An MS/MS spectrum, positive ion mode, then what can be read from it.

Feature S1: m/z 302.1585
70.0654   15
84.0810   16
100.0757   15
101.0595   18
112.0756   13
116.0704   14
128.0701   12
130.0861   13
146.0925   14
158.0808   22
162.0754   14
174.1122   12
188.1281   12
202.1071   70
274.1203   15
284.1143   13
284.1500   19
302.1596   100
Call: By mass alone: 174.1122 C8H16NO3+, 158.0808 C7H12NO3+, 146.0925 C5H12N3O2+, 130.0861 C6H12NO2+, 128.0701 C6H10NO2+, 116.0704 C5H10NO2+, 112.0756 C6H10NO+, 101.0595 C5H9O2+, 100.0757 C5H10NO+, 84.0810 C5H10N+, 70.0654 C4H8N+. It comes off at 0.5 min.

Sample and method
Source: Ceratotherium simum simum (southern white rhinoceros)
Mass spectrometer: Q Exactive
Study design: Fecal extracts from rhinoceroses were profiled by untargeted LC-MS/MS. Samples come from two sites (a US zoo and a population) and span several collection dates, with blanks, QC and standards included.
Health: healthy
Sex: female
Material: feces
Setting: zoo
Method: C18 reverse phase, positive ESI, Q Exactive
Extract: methanol-water (1:1)
Latitude and longitude as deposited: 32.88 N, 117.23 W
Study: SD Zoo - Rhino fecal samples 2019
